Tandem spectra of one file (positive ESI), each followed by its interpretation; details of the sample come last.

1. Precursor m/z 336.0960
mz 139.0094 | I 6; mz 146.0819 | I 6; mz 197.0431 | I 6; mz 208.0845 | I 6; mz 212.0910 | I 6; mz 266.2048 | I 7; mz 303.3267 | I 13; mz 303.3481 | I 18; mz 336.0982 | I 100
Ion formula C9H22NO10S+; adduct and structure open. This ion alone may not settle the call. Retention time: 1.0 min.

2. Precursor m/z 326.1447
mz 60.0452 | I 10 | assignment C2H6NO+; mz 72.0450 | I 5 | assignment C3H6NO+; mz 84.0450 | I 5 | assignment C4H6NO+; mz 84.0814 | I 4 | assignment C5H10N+; mz 85.0290 | I 7 | assignment C4H5O2+; mz 90.0556 | I 9 | assignment C3H8NO2+; mz 104.0710 | I 5 | assignment C4H10NO2+; mz 110.0603 | I 5 | assignment C6H8NO+; mz 110.0716 | I 6; mz 114.0553 | I 5 | assignment C5H8NO2+; mz 126.0551 | I 5 | assignment C6H8NO2+; mz 127.0326 | I 4; mz 132.0658 | I 10 | assignment C5H10NO3+ (C7H14O6 lost); mz 134.0600 | I 4 | assignment C8H8NO+ (C4H16O8 lost); mz 138.0551 | I 7 | assignment C7H8NO2+ (C5H16O7 lost); mz 146.0815 | I 11 | assignment C6H12NO3+ (C6H12O6 lost); mz 180.0659 | I 7 | assignment C9H10NO3+ (C3H14O6 lost); mz 191.0485 | I 6; mz 194.1027 | I 5 | assignment C7H16NO5+ (C5H8O4 lost); mz 240.0867 | I 5 | assignment C11H14NO5+ (CH10O4 lost); mz 258.0975 | I 9 | assignment C11H16NO6+ (CH8O3 lost); mz 268.0760 | I 5; mz 272.1125 | I 5 | assignment C12H18NO6+ (3 H2O lost); mz 276.1083 | I 18 | assignment C11H18NO7+ (CH6O2 lost); mz 282.0918 | I 7; mz 290.1236 | I 17 | assignment C12H20NO7+ (2 H2O lost); mz 294.0556 | I 6; mz 294.1186 | I 23 | assignment C11H20NO8+ (CH4O lost); mz 300.0664 | I 5; mz 300.1023 | I 43; mz 308.0721 | I 6; mz 308.1139 | I 5; mz 308.1341 | I 48 | assignment C12H22NO8+ (H2O lost); mz 308.1601 | I 6; mz 312.0664 | I 8; mz 326.1436 | I 100 | assignment C12H24NO9+ (precursor)
Ion formula probably C12H24NO9+. Confidence 0.78. Retention time: 1.0 min.

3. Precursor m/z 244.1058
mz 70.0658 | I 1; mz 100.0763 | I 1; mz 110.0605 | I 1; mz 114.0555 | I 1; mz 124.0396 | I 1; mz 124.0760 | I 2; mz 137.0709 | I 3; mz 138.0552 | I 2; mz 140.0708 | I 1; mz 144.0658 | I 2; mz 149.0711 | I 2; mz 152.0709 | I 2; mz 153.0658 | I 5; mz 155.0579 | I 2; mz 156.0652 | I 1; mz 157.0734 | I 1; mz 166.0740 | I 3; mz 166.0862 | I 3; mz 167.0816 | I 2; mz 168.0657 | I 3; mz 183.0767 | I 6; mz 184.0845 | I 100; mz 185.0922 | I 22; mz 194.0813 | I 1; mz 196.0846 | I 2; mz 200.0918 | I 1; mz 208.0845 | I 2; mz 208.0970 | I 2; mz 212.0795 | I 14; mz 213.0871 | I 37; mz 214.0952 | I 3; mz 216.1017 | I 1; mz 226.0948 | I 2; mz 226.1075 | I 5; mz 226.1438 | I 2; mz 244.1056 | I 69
Losses from the precursor: CH4O to 212.0795, C2H4O2 to 184.0845. Retention time: 1.1 min.

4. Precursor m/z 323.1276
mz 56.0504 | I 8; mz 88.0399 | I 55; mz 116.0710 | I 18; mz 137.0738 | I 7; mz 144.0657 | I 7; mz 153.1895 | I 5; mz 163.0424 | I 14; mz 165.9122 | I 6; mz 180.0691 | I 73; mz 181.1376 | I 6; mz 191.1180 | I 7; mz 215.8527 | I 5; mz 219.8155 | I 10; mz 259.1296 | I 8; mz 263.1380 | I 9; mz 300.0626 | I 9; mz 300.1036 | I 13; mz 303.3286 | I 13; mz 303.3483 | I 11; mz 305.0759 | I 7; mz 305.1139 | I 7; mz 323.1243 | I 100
Candidate ion formulas, none certain: C12H23N2O6S+ (score 0.56, explains 46%). Top candidate: [M+H]+ of C12H22N2O6S. Assuming C12H23N2O6S+: fragments: 259.1296 C11H19N2O5+, 191.1180 C11H15N2O+, 180.0691 C6H14NO3S+, 163.0424 C6H11O3S+, 144.0657 C6H10NO3+, 137.0738 C4H13N2OS+, 116.0710 C5H10NO2+, 88.0399 C3H6NO2+, 56.0504 C3H6N+. Retention time: 1.1 min.

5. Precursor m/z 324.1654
mz 58.0659 | I 5 | assignment C3H8N+; mz 74.0607 | I 9 | assignment C3H8NO+; mz 75.0448 | I 5 | assignment C3H7O2+; mz 84.0813 | I 5 | assignment C5H10N+; mz 85.0653 | I 5 | assignment C5H9O+; mz 87.0448 | I 7 | assignment C4H7O2+; mz 88.0764 | I 4 | assignment C4H10NO+; mz 98.0606 | I 9 | assignment C5H8NO+; mz 100.0762 | I 5 | assignment C5H10NO+; mz 115.0393 | I 5 | assignment C5H7O3+; mz 116.0710 | I 11 | assignment C5H10NO2+; mz 127.0392 | I 6 | assignment C6H7O3+ (C7H19NO5 lost); mz 130.0865 | I 52 | assignment C6H12NO2+ (C7H14O6 lost); mz 131.0706 | I 7 | assignment C6H11O3+ (C7H15NO5 lost); mz 139.0391 | I 6 | assignment C7H7O3+ (C6H19NO5 lost); mz 144.1021 | I 6 | assignment C7H14NO2+ (C6H12O6 lost); mz 146.0814 | I 10 | assignment C6H12NO3+ (C7H14O5 lost); mz 148.0968 | I 7 | assignment C6H14NO3+ (C7H12O5 lost); mz 158.0814 | I 5 | assignment C7H12NO3+ (C6H14O5 lost); mz 172.0972 | I 5 | assignment C8H14NO3+ (C5H12O5 lost); mz 183.0652 | I 4; mz 190.1071 | I 5 | assignment C8H16NO4+ (C5H10O4 lost); mz 256.1186 | I 9 | assignment C12H18NO5+ (CH8O3 lost); mz 264.1227 | I 6; mz 274.1295 | I 17 | assignment C12H20NO6+ (CH6O2 lost); mz 288.1242 | I 6; mz 288.1446 | I 14 | assignment C13H22NO6+ (2 H2O lost); mz 292.1396 | I 45 | assignment C12H22NO7+ (CH4O lost); mz 301.0600 | I 7; mz 303.3250 | I 5; mz 303.3463 | I 11; mz 306.0962 | I 5; mz 306.1164 | I 5; mz 306.1340 | I 12; mz 306.1545 | I 57 | assignment C13H24NO7+ (H2O lost); mz 324.1623 | I 100 | assignment C13H26NO8+ (precursor)
Ion formula C13H26NO8+; adduct and structure open. A better scan would help confirm this. Confidence 0.95. Retention time: 1.2 min.

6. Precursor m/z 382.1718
mz 60.0816 | I 16 | assignment C3H10N+; mz 72.9700 | I 9; mz 83.0499 | I 13 | assignment C5H7O+; mz 87.0449 | I 15 | assignment C4H7O2+; mz 91.9526 | I 9; mz 100.0763 | I 12 | assignment C5H10NO+; mz 110.0604 | I 8 | assignment C6H8NO+; mz 111.0446 | I 14 | assignment C6H7O2+; mz 112.0761 | I 16 | assignment C6H10NO+; mz 116.0715 | I 8 | assignment C5H10NO2+; mz 124.0397 | I 10 | assignment C6H6NO2+; mz 126.0554 | I 21 | assignment C6H8NO2+; mz 138.0552 | I 24 | assignment C7H8NO2+; mz 160.0974 | I 23 | assignment C7H14NO3+; mz 168.0656 | I 18 | assignment C8H10NO3+; mz 172.0970 | I 13 | assignment C8H14NO3+; mz 173.0810 | I 9 | assignment C8H13O4+; mz 174.1127 | I 34 | assignment C8H16NO3+; mz 178.1079 | I 22 | assignment C7H16NO4+; mz 188.1287 | I 11 | assignment C9H18NO3+ (C6H10O7 lost); mz 190.1076 | I 100 | assignment C8H16NO4+ (C7H12O6 lost); mz 192.1244 | I 11 | assignment C8H18NO4+ (C7H10O6 lost); mz 204.0872 | I 26 | assignment C8H14NO5+ (C7H14O5 lost); mz 236.9356 | I 9; mz 269.9802 | I 10; mz 303.3411 | I 31; mz 350.1430 | I 14; mz 350.1818 | I 13; mz 359.0279 | I 15
Ion formula probably C15H28NO10+. A better scan would help confirm this. Confidence 0.58. Retention time: 1.2 min.
Possible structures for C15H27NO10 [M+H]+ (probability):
  COC1OC(CO)C(OC2OC(C)C(O)C(O)C2O)C(O)C1NC(C)=O, p=0.09
  alpha-Fucp-(1->3)-GlcpNAcOMe, COC1OC(CO)C(O)C(OC2OC(C)C(O)C(O)C2O)C1NC(C)=O, p=0.08
  CC(=O)NC1C(OC2C(O)CC(CO)C(O)C2O)OC(CO)C(O)C1O, p=0.05
  CC(=O)NC1C(OC2C(O)C(C)OC(CO)C2O)OC(CO)C(O)C1O, p=0.03
  CC(=O)NC1C(OC2C(C)OC(CO)C(O)C2O)OC(CO)C(O)C1O, p=0.03
  none of these, p=0.72

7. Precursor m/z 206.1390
mz 59.0499 | I 5 | assignment C3H7O+ (C6H13NO3 lost); mz 75.0448 | I 6 | assignment C3H7O2+ (C6H13NO2 lost); mz 87.0447 | I 2 | assignment C4H7O2+ (C5H13NO2 lost); mz 99.0446 | I 2 | assignment C5H7O2+ (C4H13NO2 lost); mz 118.0868 | I 3 | assignment C5H12NO2+ (C4H8O2 lost); mz 132.1022 | I 2 | assignment C6H14NO2+ (C3H6O2 lost); mz 146.0965 | I 2; mz 147.0653 | I 7 | assignment C6H11O4+ (C3H9N lost); mz 160.0760 | I 2; mz 162.0916 | I 2; mz 164.0707 | I 2; mz 178.0502 | I 2; mz 178.0864 | I 4; mz 188.0710 | I 2; mz 188.1073 | I 4; mz 206.1388 | I 100 | assignment C9H20NO4+ (precursor)
Ion formula probably C9H20NO4+. This spectrum alone may not be enough to confirm it. Confidence 0.77. Retention time: 1.2 min.

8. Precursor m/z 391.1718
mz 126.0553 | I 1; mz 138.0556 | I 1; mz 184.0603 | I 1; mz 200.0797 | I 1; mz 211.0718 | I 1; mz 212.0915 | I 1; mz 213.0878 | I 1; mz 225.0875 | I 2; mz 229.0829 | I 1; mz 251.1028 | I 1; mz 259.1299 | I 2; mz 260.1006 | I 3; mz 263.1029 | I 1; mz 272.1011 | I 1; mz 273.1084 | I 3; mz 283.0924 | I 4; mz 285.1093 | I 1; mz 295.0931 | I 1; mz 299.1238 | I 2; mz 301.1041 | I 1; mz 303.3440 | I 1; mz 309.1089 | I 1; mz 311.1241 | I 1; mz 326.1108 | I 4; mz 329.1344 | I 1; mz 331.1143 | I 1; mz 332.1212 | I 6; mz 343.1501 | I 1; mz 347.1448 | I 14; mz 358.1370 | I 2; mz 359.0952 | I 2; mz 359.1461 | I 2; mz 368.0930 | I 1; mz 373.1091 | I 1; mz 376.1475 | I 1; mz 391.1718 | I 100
Candidate ion formulas, none certain: C16H27N2O9+ (score 0.21, explains 83%). Losses from the precursor: CH4O to 359.1461, C5H8O4 to 259.1299. Low-mass fragments fit 138.0556 C7H8NO2+, 126.0553 C6H8NO2+. Retention time: 1.3 min.

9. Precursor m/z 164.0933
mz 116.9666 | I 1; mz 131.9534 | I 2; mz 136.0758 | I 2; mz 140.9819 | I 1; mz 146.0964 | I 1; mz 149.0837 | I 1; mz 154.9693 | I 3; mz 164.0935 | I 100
Low-mass fragments fit 136.0758 C8H10NO+. Retention time: 1.3 min.

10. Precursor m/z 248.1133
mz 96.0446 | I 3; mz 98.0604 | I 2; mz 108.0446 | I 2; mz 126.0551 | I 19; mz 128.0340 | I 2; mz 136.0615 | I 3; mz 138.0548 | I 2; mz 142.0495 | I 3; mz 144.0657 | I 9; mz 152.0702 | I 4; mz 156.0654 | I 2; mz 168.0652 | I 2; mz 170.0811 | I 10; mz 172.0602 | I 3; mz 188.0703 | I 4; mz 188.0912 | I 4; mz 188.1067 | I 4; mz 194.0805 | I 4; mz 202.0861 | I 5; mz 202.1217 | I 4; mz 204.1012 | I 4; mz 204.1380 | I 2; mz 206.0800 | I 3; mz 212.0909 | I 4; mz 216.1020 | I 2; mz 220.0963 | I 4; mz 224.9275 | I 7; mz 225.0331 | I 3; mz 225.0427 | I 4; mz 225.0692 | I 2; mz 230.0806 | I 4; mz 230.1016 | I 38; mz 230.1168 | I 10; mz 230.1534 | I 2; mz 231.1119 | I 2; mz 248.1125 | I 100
Ion formula probably C10H18NO6+. Retention time: 1.4 min.

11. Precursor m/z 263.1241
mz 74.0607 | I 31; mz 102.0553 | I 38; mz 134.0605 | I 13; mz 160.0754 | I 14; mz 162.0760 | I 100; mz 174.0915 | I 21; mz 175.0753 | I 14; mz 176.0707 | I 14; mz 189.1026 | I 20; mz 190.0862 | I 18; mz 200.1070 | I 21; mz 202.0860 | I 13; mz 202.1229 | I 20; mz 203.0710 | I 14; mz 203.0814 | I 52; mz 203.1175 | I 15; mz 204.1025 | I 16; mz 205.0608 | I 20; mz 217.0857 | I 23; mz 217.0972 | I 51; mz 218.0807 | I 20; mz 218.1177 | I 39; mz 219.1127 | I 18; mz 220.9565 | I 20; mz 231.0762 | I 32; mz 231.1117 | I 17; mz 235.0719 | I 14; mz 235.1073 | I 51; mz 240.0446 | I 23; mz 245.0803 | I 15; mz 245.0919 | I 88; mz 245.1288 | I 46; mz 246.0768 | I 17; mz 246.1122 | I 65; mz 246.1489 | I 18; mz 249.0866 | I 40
Low-mass fragments fit 102.0553 C4H8NO2+, 74.0607 C3H8NO+. Retention time: 1.4 min.

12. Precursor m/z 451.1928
mz 84.0451 | I 16 | assignment C4H6NO+; mz 96.0448 | I 5 | assignment C5H6NO+; mz 98.0606 | I 11 | assignment C5H8NO+; mz 117.9926 | I 5; mz 126.0552 | I 100 | assignment C6H8NO2+; mz 138.0551 | I 72 | assignment C7H8NO2+; mz 144.0655 | I 29 | assignment C6H10NO3+; mz 160.0975 | I 4 | assignment C7H14NO3+; mz 168.0655 | I 30 | assignment C8H10NO3+; mz 186.0759 | I 22 | assignment C8H12NO4+; mz 189.1234 | I 4 | assignment C8H17N2O3+; mz 204.0869 | I 60 | assignment C8H14NO5+; mz 206.1973 | I 5; mz 208.9674 | I 5 | assignment C3HN2O9+; mz 220.1265 | I 12; mz 230.1027 | I 32 | assignment C10H16NO5+; mz 247.1288 | I 7 | assignment C10H19N2O5+; mz 248.1129 | I 70 | assignment C10H18NO6+; mz 254.0206 | I 4; mz 262.7648 | I 5; mz 303.3324 | I 16; mz 319.1005 | I 9; mz 403.8814 | I 5; mz 433.1288 | I 6; mz 437.2743 | I 5; mz 451.1993 | I 21
Ion formula probably C18H31N2O11+. Confidence 0.69. Retention time: 1.4 min.

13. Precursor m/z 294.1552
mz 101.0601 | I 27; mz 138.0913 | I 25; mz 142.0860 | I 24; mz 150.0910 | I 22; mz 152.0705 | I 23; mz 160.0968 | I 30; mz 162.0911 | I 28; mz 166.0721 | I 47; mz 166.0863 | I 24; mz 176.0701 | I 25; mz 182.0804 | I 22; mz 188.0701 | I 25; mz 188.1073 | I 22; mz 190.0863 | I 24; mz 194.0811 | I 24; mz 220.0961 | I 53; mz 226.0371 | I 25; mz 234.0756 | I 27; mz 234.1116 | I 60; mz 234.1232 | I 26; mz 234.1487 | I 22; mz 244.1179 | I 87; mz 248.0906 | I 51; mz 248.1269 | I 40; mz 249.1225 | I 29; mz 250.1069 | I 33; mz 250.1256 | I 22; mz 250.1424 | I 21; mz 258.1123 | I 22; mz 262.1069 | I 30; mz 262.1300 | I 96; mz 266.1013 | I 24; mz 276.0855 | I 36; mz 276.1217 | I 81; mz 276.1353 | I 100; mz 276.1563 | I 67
Losses from the precursor: CH4O to 262.1300. Low-mass fragments fit 160.0968 C7H14NO3+, 101.0601 C5H9O2+. Retention time: 1.5 min.

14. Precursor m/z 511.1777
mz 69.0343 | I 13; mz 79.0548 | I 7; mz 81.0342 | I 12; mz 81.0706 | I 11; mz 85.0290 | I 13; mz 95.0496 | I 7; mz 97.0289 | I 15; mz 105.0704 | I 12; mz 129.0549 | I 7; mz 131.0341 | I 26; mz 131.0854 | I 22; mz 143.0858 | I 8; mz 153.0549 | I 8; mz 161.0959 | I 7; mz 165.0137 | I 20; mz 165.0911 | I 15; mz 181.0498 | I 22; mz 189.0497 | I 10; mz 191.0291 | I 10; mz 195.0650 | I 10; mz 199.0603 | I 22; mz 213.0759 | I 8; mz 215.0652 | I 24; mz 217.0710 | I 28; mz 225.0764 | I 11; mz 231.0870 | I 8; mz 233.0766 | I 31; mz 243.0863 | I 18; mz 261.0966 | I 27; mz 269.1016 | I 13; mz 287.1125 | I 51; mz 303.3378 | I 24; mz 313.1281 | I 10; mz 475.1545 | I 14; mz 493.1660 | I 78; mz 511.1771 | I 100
Low-mass fragments fit 153.0549 C8H9O3+, 143.0858 C11H11+, 131.0854 C10H11+, 131.0341 C5H7O4+, 129.0549 C6H9O3+, 105.0704 C8H9+, 97.0289 C5H5O2+, 95.0496 C6H7O+, 85.0290 C4H5O2+, 81.0706 C6H9+, 81.0342 C5H5O+, 79.0548 C6H7+, 69.0343 C4H5O+. Retention time: 1.5 min.

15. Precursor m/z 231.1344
mz 60.0452 | I 8 | assignment C2H6NO+ (C8H13NO3 lost); mz 70.0659 | I 17 | assignment C4H8N+ (C6H11NO4 lost); mz 84.0449 | I 4 | assignment C4H6NO+ (C6H13NO3 lost); mz 88.0762 | I 21 | assignment C4H10NO+ (C6H9NO3 lost); mz 100.0760 | I 4 | assignment C5H10NO+ (C5H9NO3 lost); mz 102.0553 | I 5 | assignment C4H8NO2+ (C6H11NO2 lost); mz 110.0605 | I 9 | assignment C6H8NO+ (C4H11NO3 lost); mz 130.0865 | I 35 | assignment C6H12NO2+ (C4H7NO2 lost); mz 140.0708 | I 6 | assignment C7H10NO2+ (C3H9NO2 lost); mz 142.0863 | I 6 | assignment C7H12NO2+ (C3H7NO2 lost); mz 144.0657 | I 4 | assignment C6H10NO3+ (C4H9NO lost); mz 160.0755 | I 4 | assignment C10H10NO+ (H9NO3 lost); mz 175.0753 | I 5; mz 182.0814 | I 9 | assignment C9H12NO3+ (CH7NO lost); mz 185.0601 | I 7; mz 185.0963 | I 8; mz 186.0916 | I 8; mz 186.1126 | I 5 | assignment C9H16NO3+ (CH3NO lost); mz 186.1287 | I 5; mz 187.0753 | I 4; mz 188.1075 | I 5; mz 189.0908 | I 7; mz 195.0766 | I 5; mz 199.0716 | I 7; mz 203.0703 | I 10; mz 203.0819 | I 10; mz 203.1069 | I 7; mz 203.1179 | I 12; mz 204.0768 | I 13; mz 207.9460 | I 4; mz 213.0915 | I 5; mz 213.1024 | I 6; mz 213.1240 | I 10 | assignment C10H17N2O3+ (H2O lost); mz 214.1074 | I 19 | assignment C10H16NO4+ (NH3 lost); mz 214.1230 | I 5; mz 231.1350 | I 100 | assignment C10H19N2O4+ (precursor)
C10H19N2O4+; most likely C10H18N2O4 as [M+H]+. No structure assigned. Confidence 0.79. Retention time: 1.5 min.

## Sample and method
Listed for the study as a whole: Synechococcus, environmental samples
Mass spectrometer: Orbitrap QExactive HF
Preparation in this study: Solid-phase extracted DOM and algal extracts, reversed-phase LC, Orbitrap Q Exactive HF, positive mode MS2.
Run details: material: mixture of algal extract and marine DOM
Project: DOM Interlab-LCMS 2021 - lab15
Tags: DOM, Interlab Study
